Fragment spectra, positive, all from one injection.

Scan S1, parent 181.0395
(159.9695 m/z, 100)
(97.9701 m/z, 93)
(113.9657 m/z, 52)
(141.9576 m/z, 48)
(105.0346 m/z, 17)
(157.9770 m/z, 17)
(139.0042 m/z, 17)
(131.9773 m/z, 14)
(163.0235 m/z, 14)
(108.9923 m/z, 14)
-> Reads as inorganic or metal-containing ion. RT = 86 s

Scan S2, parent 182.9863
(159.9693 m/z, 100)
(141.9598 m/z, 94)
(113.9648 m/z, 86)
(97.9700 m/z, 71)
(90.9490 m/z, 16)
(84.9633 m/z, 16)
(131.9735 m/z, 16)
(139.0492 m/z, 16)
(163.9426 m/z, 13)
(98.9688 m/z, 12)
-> Reads as inorganic or metal-containing ion. This scan alone may not settle the call. RT = 89 s

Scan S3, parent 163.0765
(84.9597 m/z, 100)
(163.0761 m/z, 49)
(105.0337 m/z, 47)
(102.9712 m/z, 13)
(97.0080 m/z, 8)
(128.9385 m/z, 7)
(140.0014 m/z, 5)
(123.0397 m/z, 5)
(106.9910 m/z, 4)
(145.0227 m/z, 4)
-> Ion formula C10H11O2+; adduct and structure open. Much of the strong signal is not assigned to this ion. RT = 90 s

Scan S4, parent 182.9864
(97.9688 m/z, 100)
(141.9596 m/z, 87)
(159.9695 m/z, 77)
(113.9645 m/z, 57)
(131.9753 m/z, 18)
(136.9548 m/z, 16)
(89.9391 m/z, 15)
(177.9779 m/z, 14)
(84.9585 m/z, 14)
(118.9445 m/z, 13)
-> Reads as inorganic or metal-containing ion. RT = 90 s

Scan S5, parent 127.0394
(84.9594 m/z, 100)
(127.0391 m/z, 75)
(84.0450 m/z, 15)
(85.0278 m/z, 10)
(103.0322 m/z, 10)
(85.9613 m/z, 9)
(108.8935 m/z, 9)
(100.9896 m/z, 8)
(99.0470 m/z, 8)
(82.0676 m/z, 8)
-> Best ion formula, uncertain: C6H7O3+. This scan alone may not settle the call. Much of the strong signal is not assigned to this ion. RT = 90 s

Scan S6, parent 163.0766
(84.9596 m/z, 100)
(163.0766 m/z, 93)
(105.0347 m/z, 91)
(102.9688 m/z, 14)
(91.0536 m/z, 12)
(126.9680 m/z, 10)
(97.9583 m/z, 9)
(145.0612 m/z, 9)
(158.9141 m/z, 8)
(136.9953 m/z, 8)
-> Best ion formula, uncertain: C10H11O2+. This scan alone may not settle the call. RT = 91 s

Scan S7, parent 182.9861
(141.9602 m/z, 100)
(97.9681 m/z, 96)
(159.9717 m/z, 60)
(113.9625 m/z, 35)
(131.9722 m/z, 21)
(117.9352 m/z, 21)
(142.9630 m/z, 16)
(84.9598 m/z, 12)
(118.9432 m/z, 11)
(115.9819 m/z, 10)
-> Reads as inorganic or metal-containing ion. RT = 92 s

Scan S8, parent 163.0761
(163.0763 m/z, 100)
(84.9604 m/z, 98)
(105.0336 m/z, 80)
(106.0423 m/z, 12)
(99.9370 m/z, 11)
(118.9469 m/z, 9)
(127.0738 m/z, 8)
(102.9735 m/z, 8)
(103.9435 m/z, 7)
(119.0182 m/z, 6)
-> Ion formula C10H11O2+; adduct and structure open. RT = 93 s

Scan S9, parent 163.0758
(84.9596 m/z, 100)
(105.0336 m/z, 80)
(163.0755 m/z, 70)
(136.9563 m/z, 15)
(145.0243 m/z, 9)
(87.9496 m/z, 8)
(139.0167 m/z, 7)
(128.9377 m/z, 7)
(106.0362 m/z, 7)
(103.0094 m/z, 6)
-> Ion formula C10H11O2+; adduct and structure open. RT = 94 s

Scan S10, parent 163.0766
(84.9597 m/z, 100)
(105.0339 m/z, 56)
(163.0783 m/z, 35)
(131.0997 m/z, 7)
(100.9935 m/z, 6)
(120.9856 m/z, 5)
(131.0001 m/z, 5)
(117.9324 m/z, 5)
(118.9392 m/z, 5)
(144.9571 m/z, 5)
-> Ion formula C10H11O2+; adduct and structure open. Much of the strong signal is not assigned to this ion. RT = 95 s

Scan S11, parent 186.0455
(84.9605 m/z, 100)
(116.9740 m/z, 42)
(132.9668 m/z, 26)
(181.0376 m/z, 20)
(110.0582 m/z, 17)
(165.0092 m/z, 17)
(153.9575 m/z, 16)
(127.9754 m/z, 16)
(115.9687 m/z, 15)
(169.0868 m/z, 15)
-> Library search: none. No confident formula. RT = 96 s

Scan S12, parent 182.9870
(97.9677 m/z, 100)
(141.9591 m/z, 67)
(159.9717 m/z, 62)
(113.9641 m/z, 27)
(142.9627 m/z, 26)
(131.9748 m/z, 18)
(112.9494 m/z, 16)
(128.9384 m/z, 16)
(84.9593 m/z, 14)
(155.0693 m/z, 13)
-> Reads as inorganic or metal-containing ion. RT = 96 s

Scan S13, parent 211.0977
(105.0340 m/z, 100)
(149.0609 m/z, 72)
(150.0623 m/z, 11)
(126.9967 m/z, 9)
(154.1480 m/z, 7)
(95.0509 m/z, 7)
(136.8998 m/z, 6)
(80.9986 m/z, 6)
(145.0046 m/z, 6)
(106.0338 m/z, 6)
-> Likely 2-(2-Hydroxyethoxy)ethyl benzoate, O=C(OCCOCCO)c1ccccc1 (C11H14O4, [M+H]+). Likely class: Benzene and substituted derivatives. This scan alone may not settle the call. RT = 98 s.
Structure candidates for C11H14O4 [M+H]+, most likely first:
  2-(2-Hydroxyethoxy)ethyl benzoate, O=C(OCCOCCO)c1ccccc1, p=0.76
  none of these, p=0.24
Fragment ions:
  m/z 105.0340 C7H5O+ benzoyl

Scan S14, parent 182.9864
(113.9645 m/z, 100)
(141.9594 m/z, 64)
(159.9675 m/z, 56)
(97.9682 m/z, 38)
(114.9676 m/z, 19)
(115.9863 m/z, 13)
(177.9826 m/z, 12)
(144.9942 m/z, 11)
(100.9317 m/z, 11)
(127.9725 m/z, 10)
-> Reads as inorganic or metal-containing ion. This scan alone may not settle the call. RT = 99 s

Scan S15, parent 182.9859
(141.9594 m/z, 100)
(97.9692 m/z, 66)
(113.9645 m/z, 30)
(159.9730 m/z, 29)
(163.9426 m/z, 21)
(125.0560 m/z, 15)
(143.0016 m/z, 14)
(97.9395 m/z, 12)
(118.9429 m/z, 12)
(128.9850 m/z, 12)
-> Reads as inorganic or metal-containing ion. RT = 101 s

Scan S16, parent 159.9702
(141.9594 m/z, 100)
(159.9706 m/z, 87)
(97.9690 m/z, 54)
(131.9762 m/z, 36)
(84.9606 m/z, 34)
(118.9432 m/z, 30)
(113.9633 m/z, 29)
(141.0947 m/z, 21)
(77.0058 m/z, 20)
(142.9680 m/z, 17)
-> Best ion formula, uncertain: C4H2NO4S+. RT = 102 s

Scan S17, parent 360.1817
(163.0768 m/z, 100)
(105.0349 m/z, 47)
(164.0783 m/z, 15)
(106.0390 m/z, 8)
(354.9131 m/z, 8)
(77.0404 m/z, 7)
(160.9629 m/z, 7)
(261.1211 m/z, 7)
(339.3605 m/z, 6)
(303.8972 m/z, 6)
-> Ion formula C20H26NO5+; adduct and structure open. This scan alone may not settle the call. RT = 104 s

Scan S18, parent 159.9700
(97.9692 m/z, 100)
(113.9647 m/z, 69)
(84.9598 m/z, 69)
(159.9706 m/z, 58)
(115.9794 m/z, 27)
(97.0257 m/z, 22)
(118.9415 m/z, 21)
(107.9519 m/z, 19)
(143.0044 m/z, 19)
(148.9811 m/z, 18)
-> Best ion formula, uncertain: C4H2NO4S+. RT = 105 s

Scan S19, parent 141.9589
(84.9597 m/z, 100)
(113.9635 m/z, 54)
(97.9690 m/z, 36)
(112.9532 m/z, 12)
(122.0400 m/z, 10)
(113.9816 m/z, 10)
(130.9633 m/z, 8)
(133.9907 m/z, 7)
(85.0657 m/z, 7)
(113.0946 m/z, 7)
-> Reads as inorganic or metal-containing ion. RT = 107 s

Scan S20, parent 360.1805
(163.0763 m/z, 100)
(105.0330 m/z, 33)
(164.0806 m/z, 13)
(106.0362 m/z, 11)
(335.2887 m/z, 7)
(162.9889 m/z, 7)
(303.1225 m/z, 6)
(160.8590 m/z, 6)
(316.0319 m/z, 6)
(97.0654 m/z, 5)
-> Ion formula C20H26NO5+; adduct and structure open. This scan alone may not settle the call. RT = 108 s.
Fragment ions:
  m/z 303.1225 C17H19O5+ loss of C3H7N
  m/z 163.0763 C10H11O2+
  m/z 105.0330 C7H5O+
  m/z 97.0654 C6H9O+

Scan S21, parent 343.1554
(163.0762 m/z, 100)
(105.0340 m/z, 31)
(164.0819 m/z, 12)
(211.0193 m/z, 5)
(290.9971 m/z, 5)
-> [M+H]+ of C20H22O5; a weak lead is Di(propylene glycol) dibenzoate, CC(COCC(C)OC(=O)c1ccccc1)OC(=O)c1ccccc1 or something close to it. This scan alone may not settle the call. RT = 109 s.
Structure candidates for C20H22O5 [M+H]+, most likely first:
  Di(propylene glycol) dibenzoate, CC(COCC(C)OC(=O)c1ccccc1)OC(=O)c1ccccc1, p=0.39
  2-(2-benzoyloxypropoxy)propyl benzoate, CC(COC(=O)c1ccccc1)OCC(C)OC(=O)c1ccccc1, p=0.19
  3-(3-benzoyloxypropoxy)propyl benzoate, O=C(OCCCOCCCOC(=O)c1ccccc1)c1ccccc1, p=0.09
  3-(2-benzoyloxypropoxy)propyl benzoate, CC(COCCCOC(=O)c1ccccc1)OC(=O)c1ccccc1, p=0.03
  none of these, p=0.30
Fragment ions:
  m/z 163.0762 C10H11O2+
  m/z 105.0340 C7H5O+

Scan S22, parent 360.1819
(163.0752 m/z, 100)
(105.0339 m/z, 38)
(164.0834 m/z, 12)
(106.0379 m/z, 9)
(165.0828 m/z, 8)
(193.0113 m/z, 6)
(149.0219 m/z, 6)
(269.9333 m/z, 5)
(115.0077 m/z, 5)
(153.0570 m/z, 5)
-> Ion formula C20H26NO5+; adduct and structure open. This scan alone may not settle the call. RT = 109 s.
Fragment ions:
  m/z 164.0834 C10H12O2+•
  m/z 163.0752 C10H11O2+
  m/z 105.0339 C7H5O+

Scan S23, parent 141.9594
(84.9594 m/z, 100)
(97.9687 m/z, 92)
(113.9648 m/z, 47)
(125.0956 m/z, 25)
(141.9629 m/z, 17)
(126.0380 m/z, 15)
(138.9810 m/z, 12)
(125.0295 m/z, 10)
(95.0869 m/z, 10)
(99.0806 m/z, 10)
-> Reads as inorganic or metal-containing ion. RT = 109 s

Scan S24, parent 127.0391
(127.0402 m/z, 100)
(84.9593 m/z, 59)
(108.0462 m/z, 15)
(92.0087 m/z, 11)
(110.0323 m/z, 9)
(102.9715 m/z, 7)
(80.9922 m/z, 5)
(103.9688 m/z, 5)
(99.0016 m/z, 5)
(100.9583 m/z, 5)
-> Best ion formula, uncertain: C6H7O3+. This scan alone may not settle the call. RT = 111 s

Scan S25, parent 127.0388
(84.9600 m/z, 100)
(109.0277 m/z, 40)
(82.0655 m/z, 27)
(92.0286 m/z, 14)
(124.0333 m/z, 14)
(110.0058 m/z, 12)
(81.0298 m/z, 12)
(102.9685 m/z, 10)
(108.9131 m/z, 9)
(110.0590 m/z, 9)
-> Best ion formula, uncertain: C6H7O3+. This scan alone may not settle the call. Much of the strong signal is not assigned to this ion. RT = 111 s

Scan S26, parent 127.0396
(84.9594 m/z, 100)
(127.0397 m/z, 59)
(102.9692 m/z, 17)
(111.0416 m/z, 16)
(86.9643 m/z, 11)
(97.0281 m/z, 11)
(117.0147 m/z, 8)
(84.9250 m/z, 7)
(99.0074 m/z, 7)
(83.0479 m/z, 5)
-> Best ion formula, uncertain: C6H7O3+. Much of the strong signal is not assigned to this ion. RT = 114 s

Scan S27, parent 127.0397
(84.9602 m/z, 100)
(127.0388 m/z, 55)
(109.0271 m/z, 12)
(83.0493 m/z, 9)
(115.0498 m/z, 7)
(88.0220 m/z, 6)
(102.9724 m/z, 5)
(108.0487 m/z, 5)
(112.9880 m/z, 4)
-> Best ion formula, uncertain: C6H7O3+. Much of the strong signal is not assigned to this ion. RT = 115 s

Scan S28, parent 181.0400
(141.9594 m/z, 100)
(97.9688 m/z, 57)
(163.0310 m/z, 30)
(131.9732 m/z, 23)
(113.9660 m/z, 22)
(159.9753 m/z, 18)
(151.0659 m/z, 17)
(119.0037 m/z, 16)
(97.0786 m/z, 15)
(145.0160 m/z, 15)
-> Reads as inorganic or metal-containing ion. This scan alone may not settle the call. RT = 116 s

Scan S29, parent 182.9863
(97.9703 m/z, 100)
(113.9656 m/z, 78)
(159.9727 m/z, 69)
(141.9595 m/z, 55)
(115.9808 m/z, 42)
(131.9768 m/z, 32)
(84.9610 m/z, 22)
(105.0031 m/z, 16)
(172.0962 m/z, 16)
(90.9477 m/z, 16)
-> Reads as inorganic or metal-containing ion. RT = 117 s

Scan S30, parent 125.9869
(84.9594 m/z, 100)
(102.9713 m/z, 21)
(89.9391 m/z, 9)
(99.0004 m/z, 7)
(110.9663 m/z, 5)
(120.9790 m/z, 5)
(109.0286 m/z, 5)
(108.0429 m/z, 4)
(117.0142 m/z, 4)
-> Reads as calcium adduct ion (CaC3H4NO2+). RT = 122 s

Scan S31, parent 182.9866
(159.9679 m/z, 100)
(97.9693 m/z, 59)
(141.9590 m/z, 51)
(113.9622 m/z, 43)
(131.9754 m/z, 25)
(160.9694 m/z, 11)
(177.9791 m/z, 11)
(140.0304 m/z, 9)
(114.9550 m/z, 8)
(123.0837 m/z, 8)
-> Reads as inorganic or metal-containing ion. RT = 123 s

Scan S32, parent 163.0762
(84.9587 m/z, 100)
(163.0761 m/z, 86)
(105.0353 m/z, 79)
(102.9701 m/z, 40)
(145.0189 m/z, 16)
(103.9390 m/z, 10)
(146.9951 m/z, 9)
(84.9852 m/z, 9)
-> Best ion formula, uncertain: C10H11O2+. This scan alone may not settle the call. Much of the strong signal is not assigned to this ion. RT = 126 s

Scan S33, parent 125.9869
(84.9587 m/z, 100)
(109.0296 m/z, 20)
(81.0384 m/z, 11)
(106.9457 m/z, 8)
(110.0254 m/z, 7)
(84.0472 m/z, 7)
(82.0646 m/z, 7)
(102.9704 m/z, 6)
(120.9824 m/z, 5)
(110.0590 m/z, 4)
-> Reads as inorganic or metal-containing ion. RT = 128 s

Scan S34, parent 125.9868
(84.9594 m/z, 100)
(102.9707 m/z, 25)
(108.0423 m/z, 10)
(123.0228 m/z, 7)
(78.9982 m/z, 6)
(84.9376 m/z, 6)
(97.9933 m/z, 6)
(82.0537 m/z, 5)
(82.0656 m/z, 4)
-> Reads as calcium adduct ion (CaC3H4NO2+). RT = 129 s

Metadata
Acquired on: maXis
Sample metadata: run type: blank
Title: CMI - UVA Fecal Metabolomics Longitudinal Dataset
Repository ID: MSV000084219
